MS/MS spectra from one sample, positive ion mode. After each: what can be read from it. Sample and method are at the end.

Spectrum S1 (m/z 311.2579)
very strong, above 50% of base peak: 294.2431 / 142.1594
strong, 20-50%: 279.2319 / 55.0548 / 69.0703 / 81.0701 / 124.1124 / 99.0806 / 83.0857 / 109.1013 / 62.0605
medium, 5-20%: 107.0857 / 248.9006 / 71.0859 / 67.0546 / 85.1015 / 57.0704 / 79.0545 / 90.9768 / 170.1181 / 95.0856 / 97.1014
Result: Ion formula C19H35O3+; adduct and structure open. Estimated probability 0.97. It comes off at 5.6 min.
Peaks:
  279.2319: C18H31O2+
  109.1013: C8H13+
  107.0857: C8H11+
  99.0806: C6H11O+
  97.1014: C7H13+
  95.0856: C7H11+
  85.1015: C6H13+
  83.0857: C6H11+
  81.0701: C6H9+
  79.0545: C6H7+
  71.0859: C5H11+
  69.0703: C5H9+
  67.0546: C5H7+
  57.0704: C4H9+
  55.0548: C4H7+

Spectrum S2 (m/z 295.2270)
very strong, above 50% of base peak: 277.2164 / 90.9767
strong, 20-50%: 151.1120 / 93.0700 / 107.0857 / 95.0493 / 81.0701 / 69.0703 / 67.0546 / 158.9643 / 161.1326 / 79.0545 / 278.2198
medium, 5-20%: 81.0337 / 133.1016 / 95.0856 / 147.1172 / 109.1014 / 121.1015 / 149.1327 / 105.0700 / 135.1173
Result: Ion C18H31O3+, likely [M+H]+ of C18H30O3; structure open. Estimated probability 0.81. It comes off at 5.7 min.
Peaks:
  277.2164: C18H29O2+
  161.1326: C12H17+
  151.1120: C10H15O+
  149.1327: C11H17+
  147.1172: C11H15+
  135.1173: C10H15+
  133.1016: C10H13+
  121.1015: C9H13+
  109.1014: C8H13+
  107.0857: C8H11+
  105.0700: C8H9+
  95.0856: C7H11+
  95.0493: C6H7O+
  93.0700: C7H9+
  81.0701: C6H9+
  81.0337: C5H5O+
  79.0545: C6H7+
  69.0703: C5H9+
  67.0546: C5H7+

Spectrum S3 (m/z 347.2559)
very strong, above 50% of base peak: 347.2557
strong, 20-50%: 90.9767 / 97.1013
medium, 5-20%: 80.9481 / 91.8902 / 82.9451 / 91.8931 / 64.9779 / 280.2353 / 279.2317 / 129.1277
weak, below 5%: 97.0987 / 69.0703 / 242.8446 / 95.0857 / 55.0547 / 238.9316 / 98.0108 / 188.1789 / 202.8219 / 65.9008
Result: Ion formula C20H36NaO3+; adduct and structure open. This ion alone may not settle the call. It comes off at 5.7 min.

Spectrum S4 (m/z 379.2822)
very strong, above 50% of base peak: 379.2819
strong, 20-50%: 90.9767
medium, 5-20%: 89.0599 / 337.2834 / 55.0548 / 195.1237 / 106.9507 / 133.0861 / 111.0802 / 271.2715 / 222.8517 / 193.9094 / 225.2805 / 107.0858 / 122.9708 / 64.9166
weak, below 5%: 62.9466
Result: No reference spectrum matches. No formula scored well. Small ions: 133.0861 C6H13O3+, 107.0858 C8H11+, 89.0599 C4H9O2+, 55.0548 C4H7+. It comes off at 5.7 min.

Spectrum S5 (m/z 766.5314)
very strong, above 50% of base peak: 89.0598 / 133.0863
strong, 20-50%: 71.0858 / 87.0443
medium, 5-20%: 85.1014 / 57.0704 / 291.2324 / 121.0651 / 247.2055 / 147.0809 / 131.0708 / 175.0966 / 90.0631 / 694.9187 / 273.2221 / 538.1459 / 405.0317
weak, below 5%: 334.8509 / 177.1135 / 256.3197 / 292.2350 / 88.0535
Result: Tentatively CCCCCCCCCc1ccc(OCCOCCOCCOCCOCCOCCOCCOCCOCCOCCOCCOCCO)cc1 or a related isomer (C39H72O13, [M+NH4]+). Class: Phenol ethers. Estimated probability 0.53. It comes off at 5.7 min.
Peaks:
  291.2324: C19H31O2+
  273.2221: C19H29O+
  247.2055: C17H27O+
  175.0966: C8H15O4+
  147.0809: C10H11O+
  133.0863: C6H13O3+
  131.0708: C6H11O3+
  121.0651: C8H9O+
  89.0598: C4H9O2+
  87.0443: C4H7O2+
  85.1014: C6H13+
  71.0858: C5H11+
  57.0704: C4H9+
Structure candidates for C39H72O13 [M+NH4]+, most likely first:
  CCCCCCCCCc1ccc(OCCOCCOCCOCCOCCOCCOCCOCCOCCOCCOCCOCCO)cc1: 34%
  CCCCCCC(C)(C)c1ccc(OCCOCCOCCOCCOCCOCCOCCOCCOCCOCCOCCOCCO)cc1: 10%
  CCC(C)CCC(CC)c1ccc(OCCOCCOCCOCCOCCOCCOCCOCCOCCOCCOCCOCCO)cc1: 6%
  CCCCC(CCCC)c1ccc(OCCOCCOCCOCCOCCOCCOCCOCCOCCOCCOCCOCCO)cc1: 3%
  not listed: 47%

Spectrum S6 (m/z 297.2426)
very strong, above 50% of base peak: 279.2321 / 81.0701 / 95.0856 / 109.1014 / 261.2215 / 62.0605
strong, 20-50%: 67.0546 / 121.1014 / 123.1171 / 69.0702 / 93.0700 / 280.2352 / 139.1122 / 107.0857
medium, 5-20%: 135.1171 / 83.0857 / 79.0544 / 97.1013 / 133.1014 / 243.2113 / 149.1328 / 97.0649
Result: Tentatively the lipid FA 18:1;O2 (C18H34O4, [M+H-H2O]+). Estimated probability 0.54. It comes off at 5.7 min.
Peaks:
  279.2321: C18H31O2+
  261.2215: C18H29O+
  243.2113: C18H27+
  149.1328: C11H17+
  139.1122: C9H15O+
  135.1171: C10H15+
  133.1014: C10H13+
  123.1171: C9H15+
  121.1014: C9H13+
  109.1014: C8H13+
  107.0857: C8H11+
  97.1013: C7H13+
  97.0649: C6H9O+
  95.0856: C7H11+
  93.0700: C7H9+
  83.0857: C6H11+
  81.0701: C6H9+
  79.0544: C6H7+
  69.0702: C5H9+
  67.0546: C5H7+

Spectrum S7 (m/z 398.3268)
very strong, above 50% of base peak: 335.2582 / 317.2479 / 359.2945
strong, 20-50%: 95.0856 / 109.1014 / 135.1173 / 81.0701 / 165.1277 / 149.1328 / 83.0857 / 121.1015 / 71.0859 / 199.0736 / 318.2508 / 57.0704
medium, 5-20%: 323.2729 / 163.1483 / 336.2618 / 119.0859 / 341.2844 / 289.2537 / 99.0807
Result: Ion C23H44NO4+, likely [M+NH4]+ of C23H40O4; structure open. Estimated probability 0.77. It comes off at 5.8 min.
Peaks:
  335.2582: C21H35O3+
  317.2479: C21H33O2+
  289.2537: C20H33O+
  165.1277: C11H17O+
  163.1483: C12H19+
  149.1328: C11H17+
  135.1173: C10H15+
  121.1015: C9H13+
  119.0859: C9H11+
  109.1014: C8H13+
  99.0807: C6H11O+
  95.0856: C7H11+
  83.0857: C6H11+
  81.0701: C6H9+
  71.0859: C5H11+
  57.0704: C4H9+

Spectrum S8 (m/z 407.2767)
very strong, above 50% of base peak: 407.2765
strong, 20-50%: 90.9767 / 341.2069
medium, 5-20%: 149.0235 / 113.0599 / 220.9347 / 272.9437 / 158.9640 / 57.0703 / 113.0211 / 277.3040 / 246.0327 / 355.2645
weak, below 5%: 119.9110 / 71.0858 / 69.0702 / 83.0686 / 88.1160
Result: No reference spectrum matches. No formula scored well. Small ions: 113.0599 C6H9O2+, 71.0858 C5H11+, 69.0702 C5H9+, 57.0703 C4H9+. It comes off at 5.8 min.

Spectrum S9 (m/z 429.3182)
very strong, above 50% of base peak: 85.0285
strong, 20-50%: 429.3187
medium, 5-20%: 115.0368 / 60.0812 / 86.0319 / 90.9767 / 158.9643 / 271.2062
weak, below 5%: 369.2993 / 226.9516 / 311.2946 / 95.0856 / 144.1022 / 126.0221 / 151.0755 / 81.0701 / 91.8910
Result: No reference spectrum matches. No formula scored well. Small ions: 85.0285 C4H5O2+, 60.0812 C3H10N+. It comes off at 5.8 min.

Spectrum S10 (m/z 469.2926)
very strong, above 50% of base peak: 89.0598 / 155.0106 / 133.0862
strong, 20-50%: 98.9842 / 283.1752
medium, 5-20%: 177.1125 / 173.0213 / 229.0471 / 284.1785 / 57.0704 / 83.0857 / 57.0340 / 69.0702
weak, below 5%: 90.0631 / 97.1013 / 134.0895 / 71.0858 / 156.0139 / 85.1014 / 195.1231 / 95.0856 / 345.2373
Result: Tentatively the lipid LPG O-16:1 (C22H45O8P, [M+H]+). Estimated probability 0.58. It comes off at 5.9 min.
Peaks:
  229.0471: C6H14O7P+
  177.1125: C8H17O4+
  173.0213: C3H10O6P+
  155.0106: C3H8O5P+
  133.0862: C6H13O3+
  98.9842: H4O4P+
  97.1013: C7H13+
  89.0598: C4H9O2+
  83.0857: C6H11+
  71.0858: C5H11+
  69.0702: C5H9+
  57.0704: C4H9+
  57.0340: C3H5O+

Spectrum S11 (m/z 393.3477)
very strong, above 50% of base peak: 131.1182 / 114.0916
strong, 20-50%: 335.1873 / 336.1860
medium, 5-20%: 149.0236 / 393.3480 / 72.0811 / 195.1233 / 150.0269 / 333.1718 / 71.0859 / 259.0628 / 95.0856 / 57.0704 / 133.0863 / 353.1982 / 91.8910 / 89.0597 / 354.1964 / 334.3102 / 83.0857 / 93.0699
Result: Ion C24H45N2O2+, likely [M+H]+ of C24H44N2O2; structure open. Estimated probability 0.78. It comes off at 5.9 min.
Peaks:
  393.3480: C24H45N2O2+ precursor
  334.3102: C22H40NO+
  131.1182: C6H15N2O+
  114.0916: C6H12NO+
  95.0856: C7H11+
  93.0699: C7H9+
  83.0857: C6H11+
  72.0811: C4H10N+
  71.0859: C5H11+
  57.0704: C4H9+

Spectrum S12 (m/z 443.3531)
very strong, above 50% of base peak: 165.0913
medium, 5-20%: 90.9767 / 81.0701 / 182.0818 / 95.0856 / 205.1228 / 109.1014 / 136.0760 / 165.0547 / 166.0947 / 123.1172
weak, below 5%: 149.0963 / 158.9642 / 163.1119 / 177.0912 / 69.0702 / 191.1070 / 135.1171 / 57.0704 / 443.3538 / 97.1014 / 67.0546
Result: Ion C29H47O3+, likely [M+H]+ of C29H46O3; structure open. Estimated probability 0.77. It comes off at 6.0 min.
Peaks:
  443.3538: C29H47O3+ precursor
  205.1228: C13H17O2+
  177.0912: C11H13O2+
  165.0913: C10H13O2+
  165.0547: C9H9O3+
  163.1119: C11H15O+
  149.0963: C10H13O+
  123.1172: C9H15+
  109.1014: C8H13+
  95.0856: C7H11+
  81.0701: C6H9+
Structure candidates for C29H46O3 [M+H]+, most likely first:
  CC(C)=CCCC(C)=CCCC(C)=CCCC(C)(O)CCc1c(C)c(O)c(C)c(C)c1O: 17%
  CC(C)=CCCC(C)=CCCC(C)=CCCC(C)(O)CCc1c(C)c(C)c(O)c(O)c1C: 5%
  not listed: 78%

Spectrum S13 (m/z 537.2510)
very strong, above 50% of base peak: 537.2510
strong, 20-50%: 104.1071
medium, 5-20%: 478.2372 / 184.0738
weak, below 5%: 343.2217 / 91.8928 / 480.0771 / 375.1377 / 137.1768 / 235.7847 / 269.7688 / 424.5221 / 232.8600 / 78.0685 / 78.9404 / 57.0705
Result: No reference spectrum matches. No formula scored well. Small ions: 104.1071 C5H14NO+, 57.0705 C4H9+. It comes off at 6.1 min.

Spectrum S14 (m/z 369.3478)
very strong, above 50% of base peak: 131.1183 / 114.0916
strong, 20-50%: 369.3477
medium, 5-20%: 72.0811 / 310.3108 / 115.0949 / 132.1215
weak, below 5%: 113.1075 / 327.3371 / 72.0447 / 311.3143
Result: Tentatively CCCCCCCCCCCCCCCC(=O)NCCCCNC(C)=O or a related isomer (C22H44N2O2, [M+H]+). This structure is predicted, not taken from a compound database. Class: Carboximidic acids and derivatives. Estimated probability 0.79. It comes off at 6.1 min.
Peaks:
  369.3477: C22H45N2O2+ precursor
  327.3371: C20H43N2O+
  310.3108: C20H40NO+
  131.1183: C6H15N2O+
  114.0916: C6H12NO+
  113.1075: C6H13N2+
  72.0811: C4H10N+
Structure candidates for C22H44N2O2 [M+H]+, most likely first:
  CCCCCCCCCCCCCCCC(=O)NCCCCNC(C)=O (in silico): 79%
  not listed: 21%

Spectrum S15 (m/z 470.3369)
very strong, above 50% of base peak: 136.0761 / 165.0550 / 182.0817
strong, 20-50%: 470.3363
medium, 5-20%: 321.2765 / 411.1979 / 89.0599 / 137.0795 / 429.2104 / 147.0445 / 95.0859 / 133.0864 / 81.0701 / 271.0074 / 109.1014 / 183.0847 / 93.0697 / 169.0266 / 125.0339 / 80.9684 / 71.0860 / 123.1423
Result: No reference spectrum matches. No formula scored well. Small ions: 136.0761 C8H10NO+, 133.0864 C6H13O3+, 109.1014 C8H13+, 95.0859 C7H11+, 93.0697 C7H9+, 89.0599 C4H9O2+, 81.0701 C6H9+, 71.0860 C5H11+. It comes off at 6.2 min.

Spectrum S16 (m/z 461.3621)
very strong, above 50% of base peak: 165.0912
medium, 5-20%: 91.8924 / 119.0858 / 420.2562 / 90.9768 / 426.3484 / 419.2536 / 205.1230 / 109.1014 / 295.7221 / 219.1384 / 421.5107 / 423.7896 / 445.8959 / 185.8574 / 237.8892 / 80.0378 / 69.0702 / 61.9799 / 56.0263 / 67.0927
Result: Tentatively 13'-carboxy-alpha-tocopherol, Cc1c(C)c2c(c(C)c1O)CCC(C)(CCCC(C)CCCC(C)CCCC(C)C(=O)O)O2 or a related isomer (C29H48O4, [M+H]+). Class: Prenol lipids. Estimated probability 0.59. It comes off at 6.2 min.
Peaks:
  219.1384: C14H19O2+
  205.1230: C13H17O2+
  165.0912: C10H13O2+
  119.0858: C9H11+
  109.1014: C8H13+
  69.0702: C5H9+
Structure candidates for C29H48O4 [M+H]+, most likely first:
  13'-carboxy-alpha-tocopherol, Cc1c(C)c2c(c(C)c1O)CCC(C)(CCCC(C)CCCC(C)CCCC(C)C(=O)O)O2: 59%
  not listed: 41%

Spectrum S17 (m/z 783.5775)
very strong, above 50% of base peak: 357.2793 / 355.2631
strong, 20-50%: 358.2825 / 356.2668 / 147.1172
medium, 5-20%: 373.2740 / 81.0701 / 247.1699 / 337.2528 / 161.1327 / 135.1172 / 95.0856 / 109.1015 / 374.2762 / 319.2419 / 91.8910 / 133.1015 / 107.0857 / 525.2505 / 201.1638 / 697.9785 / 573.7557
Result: Tentative composition C48H79O8+. This ion alone may not settle the call. Estimated probability 0.62. It comes off at 6.2 min.
Peaks:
  373.2740: C24H37O3+
  357.2793: C24H37O2+
  355.2631: C24H35O2+
  337.2528: C24H33O+
  319.2419: C24H31+
  247.1699: C16H23O2+
  201.1638: C15H21+
  161.1327: C12H17+
  147.1172: C11H15+
  135.1172: C10H15+
  133.1015: C10H13+
  109.1015: C8H13+
  107.0857: C8H11+
  95.0856: C7H11+
  81.0701: C6H9+

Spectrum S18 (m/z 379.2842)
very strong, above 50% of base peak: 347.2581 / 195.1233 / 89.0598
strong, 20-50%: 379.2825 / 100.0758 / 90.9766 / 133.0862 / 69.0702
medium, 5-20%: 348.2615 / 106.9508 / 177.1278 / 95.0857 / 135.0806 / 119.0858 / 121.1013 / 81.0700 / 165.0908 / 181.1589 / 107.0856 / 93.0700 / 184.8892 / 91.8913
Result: Tentative composition C23H39O4+. Estimated probability 0.78. It comes off at 6.2 min.
Peaks:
  379.2825: C23H39O4+ precursor
  347.2581: C22H35O3+
  181.1589: C12H21O+
  177.1278: C12H17O+
  165.0908: C10H13O2+
  135.0806: C9H11O+
  121.1013: C9H13+
  119.0858: C9H11+
  107.0856: C8H11+
  95.0857: C7H11+
  93.0700: C7H9+
  81.0700: C6H9+
  69.0702: C5H9+

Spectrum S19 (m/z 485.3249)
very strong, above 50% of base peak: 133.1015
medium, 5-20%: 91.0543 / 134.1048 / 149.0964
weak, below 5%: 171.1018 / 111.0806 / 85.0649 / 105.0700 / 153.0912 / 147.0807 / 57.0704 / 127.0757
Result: Ion C28H46NaO5+, likely [M+Na]+ of C28H46O5; structure open. Estimated probability 0.86. It comes off at 6.3 min.
Peaks:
  171.1018: C9H15O3+
  149.0964: C10H13O+
  133.1015: C10H13+
  91.0543: C7H7+

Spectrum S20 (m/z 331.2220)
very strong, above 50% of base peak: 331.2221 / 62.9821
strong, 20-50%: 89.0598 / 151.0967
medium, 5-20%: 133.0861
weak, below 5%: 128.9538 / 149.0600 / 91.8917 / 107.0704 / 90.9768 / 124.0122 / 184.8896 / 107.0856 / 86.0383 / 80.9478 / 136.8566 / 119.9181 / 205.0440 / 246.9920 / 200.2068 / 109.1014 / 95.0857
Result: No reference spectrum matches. No formula scored well. Small ions: 151.0967 C6H15O4+, 133.0861 C6H13O3+, 89.0598 C4H9O2+. It comes off at 6.3 min.

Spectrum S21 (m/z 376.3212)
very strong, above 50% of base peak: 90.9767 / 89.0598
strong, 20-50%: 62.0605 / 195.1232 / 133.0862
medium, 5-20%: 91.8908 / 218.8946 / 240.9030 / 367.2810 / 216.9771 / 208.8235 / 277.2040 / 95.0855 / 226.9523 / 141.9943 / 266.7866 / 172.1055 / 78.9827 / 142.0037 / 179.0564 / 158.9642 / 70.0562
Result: Tentative composition C24H42NO2+. Some main peaks are unassigned, so the spectrum may be mixed. It comes off at 6.4 min.

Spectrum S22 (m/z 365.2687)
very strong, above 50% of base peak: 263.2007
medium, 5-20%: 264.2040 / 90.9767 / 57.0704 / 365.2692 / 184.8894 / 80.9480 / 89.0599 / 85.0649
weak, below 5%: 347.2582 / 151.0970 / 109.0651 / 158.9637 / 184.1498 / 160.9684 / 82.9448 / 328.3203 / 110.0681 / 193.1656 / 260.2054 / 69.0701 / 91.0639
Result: Ion C22H37O4+, likely [M+H]+ of C22H36O4; structure open. Estimated probability 0.75. It comes off at 6.4 min.
Peaks:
  365.2692: C22H37O4+ precursor
  347.2582: C22H35O3+
  263.2007: C17H27O2+
  151.0970: C6H15O4+
  85.0649: C5H9O+
  57.0704: C4H9+

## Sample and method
Species: Homo sapiens
Instrument: Q Exactive
Study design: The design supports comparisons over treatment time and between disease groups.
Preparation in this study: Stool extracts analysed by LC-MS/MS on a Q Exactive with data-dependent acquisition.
Material: feces
Time: week 2
Clinical group: inflammatory bowel disease
Project: Untargeted Metabolomics Samples UCSD
MassIVE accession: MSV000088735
